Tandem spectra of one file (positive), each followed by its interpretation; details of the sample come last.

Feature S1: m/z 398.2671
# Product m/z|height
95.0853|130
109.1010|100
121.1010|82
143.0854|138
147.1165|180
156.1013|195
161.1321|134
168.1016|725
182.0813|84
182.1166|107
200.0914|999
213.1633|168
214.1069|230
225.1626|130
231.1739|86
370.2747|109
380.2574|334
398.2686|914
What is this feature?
Tentative composition C25H36NO3+. Estimated probability 0.59. Retention time: 11.6 min.
Candidates, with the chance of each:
CC1CC(C)C2C(C=CC(C3(C)OC3C)C2C(=O)C2=C(O)C(C(C)C)N(C)C2=O)C1 as [M+H-H2O]+, p=0.14
CC=C(C)C1C(C)=CC2C=CCC(C)C2C1C(O)=C1C(=O)C(C(C)C)N(C)C1=O as [M+H]+ (in silico), p=0.04
none of these, p=0.82
Fragment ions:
m/z 95.0853 C7H11+
m/z 109.1010 C8H13+
m/z 143.0854 C11H11+
m/z 147.1165 C11H15+
m/z 156.1013 C8H14NO2+
m/z 161.1321 C12H17+
m/z 168.1016 C9H14NO2+
m/z 182.0813 C9H12NO3+
m/z 182.1166 C10H16NO2+
m/z 213.1633 C16H21+ (loss of C9H15NO3)
m/z 225.1626 C17H21+ (loss of C8H15NO3)
m/z 231.1739 C16H23O+ (loss of C9H13NO2)
m/z 380.2574 C25H34NO2+ (loss of H2O)
m/z 398.2686 C25H36NO3+ (precursor)

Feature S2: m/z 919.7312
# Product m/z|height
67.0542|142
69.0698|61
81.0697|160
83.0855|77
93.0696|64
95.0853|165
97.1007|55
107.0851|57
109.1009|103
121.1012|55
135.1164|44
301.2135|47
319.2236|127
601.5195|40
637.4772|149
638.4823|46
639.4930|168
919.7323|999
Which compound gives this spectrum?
C57H100NaO7+; most likely C57H100O7 as [M+Na]+. No structure assigned. Estimated probability 0.75. Retention time: 11.6 min.
Fragment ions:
m/z 67.0542 C5H7+
m/z 69.0698 C5H9+
m/z 81.0697 C6H9+
m/z 83.0855 C6H11+
m/z 93.0696 C7H9+
m/z 95.0853 C7H11+
m/z 97.1007 C7H13+
m/z 107.0851 C8H11+
m/z 109.1009 C8H13+
m/z 135.1164 C10H15+
m/z 301.2135 C18H30NaO2+
m/z 319.2236 C18H32NaO3+
m/z 601.5195 C39H69O4+
m/z 637.4772 C39H66NaO5+
m/z 639.4930 C39H68NaO5+
m/z 919.7323 C57H100NaO7+ (precursor)

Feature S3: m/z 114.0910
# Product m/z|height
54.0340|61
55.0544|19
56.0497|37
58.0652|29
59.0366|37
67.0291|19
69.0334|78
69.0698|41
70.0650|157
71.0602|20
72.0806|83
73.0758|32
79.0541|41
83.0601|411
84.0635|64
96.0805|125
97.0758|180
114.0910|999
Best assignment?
C6H12NO+; most likely C6H11NO as [M+H]+. No structure assigned. Retention time: 11.6 min.

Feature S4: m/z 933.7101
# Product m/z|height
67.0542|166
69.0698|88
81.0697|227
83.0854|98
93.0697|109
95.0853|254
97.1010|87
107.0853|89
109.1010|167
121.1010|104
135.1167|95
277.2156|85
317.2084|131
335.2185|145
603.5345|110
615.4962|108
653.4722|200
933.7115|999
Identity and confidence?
Tentative composition C57H98NaO8+. Retention time: 11.5 min.
Fragment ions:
m/z 67.0542 C5H7+
m/z 69.0698 C5H9+
m/z 81.0697 C6H9+
m/z 83.0854 C6H11+
m/z 93.0697 C7H9+
m/z 95.0853 C7H11+
m/z 97.1010 C7H13+
m/z 107.0853 C8H11+
m/z 109.1010 C8H13+
m/z 135.1167 C10H15+
m/z 277.2156 C18H29O2+
m/z 317.2084 C18H30NaO3+
m/z 335.2185 C18H32NaO4+
m/z 603.5345 C39H71O4+
m/z 653.4722 C39H66NaO6+
m/z 933.7115 C57H98NaO8+ (precursor)

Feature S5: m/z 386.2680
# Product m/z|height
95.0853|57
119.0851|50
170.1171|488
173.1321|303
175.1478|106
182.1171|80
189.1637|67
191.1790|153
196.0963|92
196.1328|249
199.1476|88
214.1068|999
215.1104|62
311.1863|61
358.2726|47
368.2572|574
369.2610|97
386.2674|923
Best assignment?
C24H36NO3+; most likely C24H35NO3 as [M+H]+. No structure assigned. Estimated probability 0.92. Retention time: 11.6 min.
Fragment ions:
m/z 95.0853 C7H11+
m/z 119.0851 C9H11+
m/z 170.1171 C9H16NO2+
m/z 173.1321 C13H17+
m/z 175.1478 C13H19+
m/z 182.1171 C10H16NO2+
m/z 189.1637 C14H21+ (loss of C10H15NO3)
m/z 191.1790 C14H23+ (loss of C10H13NO3)
m/z 196.0963 C10H14NO3+ (loss of C14H22)
m/z 196.1328 C11H18NO2+ (loss of C13H18O)
m/z 199.1476 C15H19+ (loss of C9H17NO3)
m/z 358.2726 C23H36NO2+ (loss of CO)
m/z 368.2572 C24H34NO2+ (loss of H2O)
m/z 386.2674 C24H36NO3+ (precursor)

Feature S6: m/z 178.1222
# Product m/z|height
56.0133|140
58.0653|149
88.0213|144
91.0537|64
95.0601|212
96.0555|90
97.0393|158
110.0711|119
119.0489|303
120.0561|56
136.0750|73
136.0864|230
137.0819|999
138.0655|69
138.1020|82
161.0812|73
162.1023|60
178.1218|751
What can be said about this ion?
Tentative composition C11H16NO+. Retention time: 11.5 min.

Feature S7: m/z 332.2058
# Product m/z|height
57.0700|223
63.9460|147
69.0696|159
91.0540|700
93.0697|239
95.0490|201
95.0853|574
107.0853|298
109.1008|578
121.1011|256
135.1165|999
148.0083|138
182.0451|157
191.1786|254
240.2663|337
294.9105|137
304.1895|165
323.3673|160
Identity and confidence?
Tentative composition C16H30NO6+. Estimated probability 0.81. Retention time: 11.5 min.
Fragment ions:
m/z 57.0700 C4H9+
m/z 69.0696 C5H9+
m/z 91.0540 C7H7+
m/z 93.0697 C7H9+
m/z 95.0490 C6H7O+
m/z 95.0853 C7H11+
m/z 107.0853 C8H11+
m/z 109.1008 C8H13+
m/z 135.1165 C10H15+ (loss of C6H15NO6)
m/z 182.0451 C8H8NO4+ (loss of C8H22O2)
m/z 191.1786 C14H23+ (loss of C2H7NO6)

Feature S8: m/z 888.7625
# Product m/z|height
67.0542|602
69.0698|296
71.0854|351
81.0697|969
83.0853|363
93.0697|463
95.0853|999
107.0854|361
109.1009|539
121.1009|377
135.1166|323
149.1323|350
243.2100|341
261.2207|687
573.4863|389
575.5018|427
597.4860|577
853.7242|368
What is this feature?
Tentative composition C55H102NO7+. Retention time: 11.6 min.
Fragment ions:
m/z 67.0542 C5H7+
m/z 69.0698 C5H9+
m/z 71.0854 C5H11+
m/z 81.0697 C6H9+
m/z 83.0853 C6H11+
m/z 93.0697 C7H9+
m/z 95.0853 C7H11+
m/z 107.0854 C8H11+
m/z 109.1009 C8H13+
m/z 135.1166 C10H15+
m/z 149.1323 C11H17+
m/z 243.2100 C18H27+
m/z 261.2207 C18H29O+
m/z 573.4863 C37H65O4+
m/z 575.5018 C37H67O4+
m/z 853.7242 C55H97O6+ (loss of H2O + NH3)

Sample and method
Source: Alternaria
MS platform: Q Exactive
Study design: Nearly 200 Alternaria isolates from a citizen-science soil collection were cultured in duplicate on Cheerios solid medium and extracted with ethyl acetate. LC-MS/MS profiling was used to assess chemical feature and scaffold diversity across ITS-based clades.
Material: fungal culture extract
Time: 3 weeks
Extract: ethyl acetate
Method: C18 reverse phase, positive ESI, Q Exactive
Data set: Chemical and Genetic Fungal Diversity
